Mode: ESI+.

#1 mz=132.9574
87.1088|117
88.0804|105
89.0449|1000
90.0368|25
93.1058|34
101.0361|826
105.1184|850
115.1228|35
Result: Reads as inorganic or metal-containing ion. A better scan would help confirm this. Retention 634 s.

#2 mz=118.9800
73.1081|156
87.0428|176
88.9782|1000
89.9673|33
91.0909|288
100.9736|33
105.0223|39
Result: Reads as inorganic or metal-containing ion. A better scan would help confirm this. Retention 634 s.

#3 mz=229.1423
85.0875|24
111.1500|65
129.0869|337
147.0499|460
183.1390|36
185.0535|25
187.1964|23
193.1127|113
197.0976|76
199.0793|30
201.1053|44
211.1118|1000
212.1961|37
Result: Tentative composition C12H21O4+. A better scan would help confirm this. Much of the strong signal is not assigned to this ion. Retention 634 s.

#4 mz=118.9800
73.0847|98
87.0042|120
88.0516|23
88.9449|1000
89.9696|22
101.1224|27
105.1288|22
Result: Reads as inorganic or metal-containing ion. A better scan would help confirm this. Retention 635 s.

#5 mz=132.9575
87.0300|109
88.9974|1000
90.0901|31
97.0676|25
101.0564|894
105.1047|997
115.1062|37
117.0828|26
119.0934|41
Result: Reads as inorganic or metal-containing ion. A better scan would help confirm this. Retention 635 s.

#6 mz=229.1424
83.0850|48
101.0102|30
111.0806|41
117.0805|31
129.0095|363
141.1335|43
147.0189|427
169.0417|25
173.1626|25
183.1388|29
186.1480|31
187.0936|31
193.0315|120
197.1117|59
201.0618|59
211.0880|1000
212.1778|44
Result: Tentative composition C12H21O4+. A better scan would help confirm this. Much of the strong signal is not assigned to this ion. Retention 635 s.

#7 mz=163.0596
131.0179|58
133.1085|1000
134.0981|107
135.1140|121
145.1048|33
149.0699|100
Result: Tentative composition C6H11O5+. A better scan would help confirm this. Much of the strong signal is not assigned to this ion. Retention 636 s.

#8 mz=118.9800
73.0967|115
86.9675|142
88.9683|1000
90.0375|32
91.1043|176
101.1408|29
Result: Reads as inorganic or metal-containing ion. A better scan would help confirm this. Retention 636 s.

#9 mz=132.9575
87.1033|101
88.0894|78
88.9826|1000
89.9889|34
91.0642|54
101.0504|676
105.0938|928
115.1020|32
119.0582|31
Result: Reads as inorganic or metal-containing ion. A better scan would help confirm this. Retention 636 s.

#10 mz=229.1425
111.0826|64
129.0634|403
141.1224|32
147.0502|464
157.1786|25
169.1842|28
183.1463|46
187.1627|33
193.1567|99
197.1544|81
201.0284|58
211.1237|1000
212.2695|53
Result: Tentative composition C12H21O4+. A better scan would help confirm this. Much of the strong signal is not assigned to this ion. Retention 636 s.

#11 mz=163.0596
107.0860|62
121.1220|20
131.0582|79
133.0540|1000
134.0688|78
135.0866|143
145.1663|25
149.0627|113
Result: Tentative composition C6H11O5+. A better scan would help confirm this. Much of the strong signal is not assigned to this ion. Retention 637 s.

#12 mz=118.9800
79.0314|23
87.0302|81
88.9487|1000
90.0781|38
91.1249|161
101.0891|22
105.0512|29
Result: Reads as inorganic or metal-containing ion. A better scan would help confirm this. Retention 637 s.

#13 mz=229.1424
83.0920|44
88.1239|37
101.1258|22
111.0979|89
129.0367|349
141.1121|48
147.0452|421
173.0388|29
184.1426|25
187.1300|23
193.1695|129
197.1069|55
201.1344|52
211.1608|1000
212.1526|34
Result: Tentative composition C12H21O4+. A better scan would help confirm this. Much of the strong signal is not assigned to this ion. Retention 637 s.

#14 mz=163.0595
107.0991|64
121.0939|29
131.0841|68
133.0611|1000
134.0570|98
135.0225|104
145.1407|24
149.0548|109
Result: Tentative composition C6H11O5+. A better scan would help confirm this. Much of the strong signal is not assigned to this ion. Retention 638 s.

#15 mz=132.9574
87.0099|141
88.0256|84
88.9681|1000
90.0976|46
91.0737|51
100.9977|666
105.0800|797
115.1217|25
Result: Reads as inorganic or metal-containing ion. A better scan would help confirm this. Retention 638 s.

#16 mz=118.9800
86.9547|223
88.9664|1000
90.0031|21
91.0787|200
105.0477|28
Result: Reads as inorganic or metal-containing ion. A better scan would help confirm this. Retention 638 s.

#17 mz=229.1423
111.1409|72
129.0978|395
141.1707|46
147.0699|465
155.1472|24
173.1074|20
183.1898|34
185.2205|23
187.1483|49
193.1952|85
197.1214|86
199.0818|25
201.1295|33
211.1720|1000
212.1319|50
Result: Tentative composition C12H21O4+. A better scan would help confirm this. Much of the strong signal is not assigned to this ion. Retention 638 s.

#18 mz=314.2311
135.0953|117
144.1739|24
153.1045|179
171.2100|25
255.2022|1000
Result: Tentative composition C17H32NO4+. A better scan would help confirm this. Much of the strong signal is not assigned to this ion. Retention 639 s.

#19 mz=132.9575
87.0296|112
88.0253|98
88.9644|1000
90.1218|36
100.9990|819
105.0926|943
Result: Reads as inorganic or metal-containing ion. A better scan would help confirm this. Retention 639 s.

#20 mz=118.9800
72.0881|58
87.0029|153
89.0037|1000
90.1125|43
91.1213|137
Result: Reads as inorganic or metal-containing ion. A better scan would help confirm this. Retention 639 s.

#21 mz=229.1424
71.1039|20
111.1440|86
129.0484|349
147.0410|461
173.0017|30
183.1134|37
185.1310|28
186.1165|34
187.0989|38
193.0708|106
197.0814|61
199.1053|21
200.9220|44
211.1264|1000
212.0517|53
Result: Tentative composition C12H21O4+. A better scan would help confirm this. Much of the strong signal is not assigned to this ion. Retention 639 s.

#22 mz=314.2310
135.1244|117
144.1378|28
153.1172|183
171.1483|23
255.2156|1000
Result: Tentative composition C17H32NO4+. A better scan would help confirm this. Much of the strong signal is not assigned to this ion. Retention 640 s.

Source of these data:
Organism: Homo sapiens
Mass spectrometer: LTQ Orbitrap Velos (Thermo Scientific)
Preparation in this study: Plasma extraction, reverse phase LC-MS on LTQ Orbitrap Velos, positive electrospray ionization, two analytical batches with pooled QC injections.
Sample: material: maternal plasma
Project: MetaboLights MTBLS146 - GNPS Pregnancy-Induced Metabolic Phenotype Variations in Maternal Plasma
